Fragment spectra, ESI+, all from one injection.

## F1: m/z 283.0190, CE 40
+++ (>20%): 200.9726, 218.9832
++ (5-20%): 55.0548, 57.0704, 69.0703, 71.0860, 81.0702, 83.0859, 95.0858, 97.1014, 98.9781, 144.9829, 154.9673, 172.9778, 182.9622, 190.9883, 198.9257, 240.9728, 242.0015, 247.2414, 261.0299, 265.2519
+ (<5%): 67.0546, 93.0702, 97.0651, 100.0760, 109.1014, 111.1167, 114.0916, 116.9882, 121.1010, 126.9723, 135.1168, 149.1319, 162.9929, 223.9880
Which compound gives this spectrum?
By mass alone: 81.0702 C6H9+, 71.0860 C5H11+, 69.0703 C5H9+, 57.0704 C4H9+, 55.0548 C4H7+. The spectrum may be mixed. tR 467 s.

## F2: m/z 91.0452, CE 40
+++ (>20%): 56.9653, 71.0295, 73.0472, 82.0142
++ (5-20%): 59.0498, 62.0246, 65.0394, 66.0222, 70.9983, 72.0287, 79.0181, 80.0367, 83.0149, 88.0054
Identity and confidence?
Unknown. The spectrum may be mixed. tR 467 s.

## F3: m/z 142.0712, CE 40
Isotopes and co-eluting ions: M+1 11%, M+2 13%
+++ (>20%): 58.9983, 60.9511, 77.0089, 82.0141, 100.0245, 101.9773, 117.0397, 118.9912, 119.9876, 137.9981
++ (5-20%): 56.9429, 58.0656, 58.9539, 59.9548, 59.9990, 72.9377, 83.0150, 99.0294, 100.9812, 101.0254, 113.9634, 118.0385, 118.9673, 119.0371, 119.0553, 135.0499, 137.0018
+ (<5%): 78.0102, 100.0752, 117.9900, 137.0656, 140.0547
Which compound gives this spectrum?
Precursor loses C3H6 to 100.0245. tR 467 s.

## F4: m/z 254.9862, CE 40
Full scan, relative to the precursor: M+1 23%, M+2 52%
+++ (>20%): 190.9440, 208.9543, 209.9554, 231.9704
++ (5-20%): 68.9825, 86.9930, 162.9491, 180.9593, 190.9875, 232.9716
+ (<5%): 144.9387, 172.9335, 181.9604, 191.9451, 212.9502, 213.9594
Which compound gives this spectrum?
Reads as inorganic or metal-containing ion. Confidence 0.80. tR 467 s.

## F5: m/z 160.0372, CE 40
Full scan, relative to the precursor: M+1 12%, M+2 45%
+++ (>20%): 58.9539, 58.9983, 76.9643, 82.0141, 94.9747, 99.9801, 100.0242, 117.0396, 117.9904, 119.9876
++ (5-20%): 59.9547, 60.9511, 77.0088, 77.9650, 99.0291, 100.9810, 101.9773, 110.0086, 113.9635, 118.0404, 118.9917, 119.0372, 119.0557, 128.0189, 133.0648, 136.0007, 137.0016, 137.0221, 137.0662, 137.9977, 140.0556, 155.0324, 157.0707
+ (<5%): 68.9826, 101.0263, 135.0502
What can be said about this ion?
Reads as magnesium adduct ion (MgC5H11NOCl+). Confidence 0.57. tR 467 s.

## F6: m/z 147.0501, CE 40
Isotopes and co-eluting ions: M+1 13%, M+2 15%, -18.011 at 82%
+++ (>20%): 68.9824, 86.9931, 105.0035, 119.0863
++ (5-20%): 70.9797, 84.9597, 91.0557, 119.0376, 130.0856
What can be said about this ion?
Reads as magnesium adduct ion (MgC4H11O4+). Confidence 0.54. tR 467 s.

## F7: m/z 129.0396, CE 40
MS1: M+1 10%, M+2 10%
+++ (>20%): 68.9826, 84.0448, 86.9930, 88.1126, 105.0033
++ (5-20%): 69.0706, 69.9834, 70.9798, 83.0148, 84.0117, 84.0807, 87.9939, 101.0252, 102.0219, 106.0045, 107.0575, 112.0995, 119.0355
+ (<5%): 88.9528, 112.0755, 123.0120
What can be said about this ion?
Reads as magnesium adduct ion (MgC4H9O3+). Confidence 0.91. tR 467 s.

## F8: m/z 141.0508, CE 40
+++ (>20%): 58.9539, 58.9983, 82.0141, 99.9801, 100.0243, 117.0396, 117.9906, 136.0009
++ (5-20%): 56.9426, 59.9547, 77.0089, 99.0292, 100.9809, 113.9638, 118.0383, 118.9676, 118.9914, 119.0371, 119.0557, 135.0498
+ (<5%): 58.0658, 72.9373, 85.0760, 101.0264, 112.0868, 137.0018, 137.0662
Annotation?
Reads as magnesium adduct ion (MgC4H9N2O2+). Confidence 0.75. The spectrum may be mixed. tR 467 s.

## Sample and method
Source: Homo sapiens
Instrument: Thermo Q Exactive HF-X Orbitrap
This injection: material: gastric cancer cells; genotype: ESRP1 knockdown (shRNA); method: positive ion mode; strain: SNU-668 Erastin-resistant; treatment: Knockout; chromatography: Reversed phase; ACQUITY UPLC HSS T3 (100 x 2.1 mm, 1.8 µm)
Dataset: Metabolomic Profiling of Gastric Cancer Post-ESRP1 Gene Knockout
